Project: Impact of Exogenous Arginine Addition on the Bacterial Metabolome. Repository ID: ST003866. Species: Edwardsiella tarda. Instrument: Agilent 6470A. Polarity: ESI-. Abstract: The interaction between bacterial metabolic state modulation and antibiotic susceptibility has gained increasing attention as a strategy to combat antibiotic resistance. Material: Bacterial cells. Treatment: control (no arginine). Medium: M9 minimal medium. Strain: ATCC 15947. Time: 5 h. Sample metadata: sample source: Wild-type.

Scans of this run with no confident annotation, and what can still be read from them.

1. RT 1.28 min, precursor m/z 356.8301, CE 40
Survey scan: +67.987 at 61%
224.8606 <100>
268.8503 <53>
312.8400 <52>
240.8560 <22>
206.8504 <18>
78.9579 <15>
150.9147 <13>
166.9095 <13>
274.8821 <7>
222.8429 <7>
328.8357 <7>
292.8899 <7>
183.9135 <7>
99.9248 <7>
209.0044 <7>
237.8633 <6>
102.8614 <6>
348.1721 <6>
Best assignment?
Likely inorganic or metal-containing ion.

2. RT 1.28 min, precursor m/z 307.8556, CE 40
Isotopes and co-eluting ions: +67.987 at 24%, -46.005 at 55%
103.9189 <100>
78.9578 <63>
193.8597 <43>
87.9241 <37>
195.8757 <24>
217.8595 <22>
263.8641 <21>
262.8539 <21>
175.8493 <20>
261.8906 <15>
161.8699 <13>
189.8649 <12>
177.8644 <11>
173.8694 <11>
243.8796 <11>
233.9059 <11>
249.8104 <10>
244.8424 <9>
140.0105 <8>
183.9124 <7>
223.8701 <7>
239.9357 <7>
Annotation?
Likely inorganic or metal-containing ion.

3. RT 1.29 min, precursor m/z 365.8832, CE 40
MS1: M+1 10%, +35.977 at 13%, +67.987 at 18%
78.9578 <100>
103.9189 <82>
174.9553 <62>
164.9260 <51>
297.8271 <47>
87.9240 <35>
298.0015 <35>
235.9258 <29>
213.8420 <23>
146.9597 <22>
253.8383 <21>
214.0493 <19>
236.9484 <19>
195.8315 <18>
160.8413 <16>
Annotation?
Likely inorganic or metal-containing ion.

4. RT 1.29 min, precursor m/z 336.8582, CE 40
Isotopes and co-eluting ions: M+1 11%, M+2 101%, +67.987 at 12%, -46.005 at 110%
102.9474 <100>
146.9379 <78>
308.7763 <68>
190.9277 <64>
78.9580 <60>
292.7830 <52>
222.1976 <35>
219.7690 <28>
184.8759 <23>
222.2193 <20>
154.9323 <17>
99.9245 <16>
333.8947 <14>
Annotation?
Likely inorganic or metal-containing ion. This scan alone may not settle the call.

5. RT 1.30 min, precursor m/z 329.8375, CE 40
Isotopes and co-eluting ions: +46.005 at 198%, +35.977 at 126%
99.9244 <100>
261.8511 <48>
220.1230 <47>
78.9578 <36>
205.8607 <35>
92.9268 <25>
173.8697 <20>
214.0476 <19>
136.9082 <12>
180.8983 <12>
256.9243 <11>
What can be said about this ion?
Likely inorganic or metal-containing ion.

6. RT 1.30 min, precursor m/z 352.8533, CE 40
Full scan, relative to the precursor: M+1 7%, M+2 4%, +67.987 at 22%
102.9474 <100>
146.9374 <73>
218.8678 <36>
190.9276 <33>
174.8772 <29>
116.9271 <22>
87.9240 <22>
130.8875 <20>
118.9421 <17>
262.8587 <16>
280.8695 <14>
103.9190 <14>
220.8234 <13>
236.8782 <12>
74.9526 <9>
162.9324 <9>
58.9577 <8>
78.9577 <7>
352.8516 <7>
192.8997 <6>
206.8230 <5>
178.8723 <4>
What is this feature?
Likely inorganic or metal-containing ion.

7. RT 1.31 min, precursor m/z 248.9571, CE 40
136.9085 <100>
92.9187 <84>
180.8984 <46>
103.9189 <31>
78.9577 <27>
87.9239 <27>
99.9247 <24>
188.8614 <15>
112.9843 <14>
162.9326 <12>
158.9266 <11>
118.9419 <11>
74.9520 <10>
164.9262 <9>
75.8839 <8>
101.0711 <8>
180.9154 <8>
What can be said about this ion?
Likely inorganic or metal-containing ion. The spectrum may be mixed.

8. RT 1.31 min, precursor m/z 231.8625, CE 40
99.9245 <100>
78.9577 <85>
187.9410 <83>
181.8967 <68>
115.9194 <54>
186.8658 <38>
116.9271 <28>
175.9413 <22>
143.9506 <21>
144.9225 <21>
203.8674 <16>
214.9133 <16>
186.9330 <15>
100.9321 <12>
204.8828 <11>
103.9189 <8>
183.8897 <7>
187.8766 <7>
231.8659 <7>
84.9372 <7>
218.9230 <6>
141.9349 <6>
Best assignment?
Likely inorganic or metal-containing ion. The spectrum may be mixed.
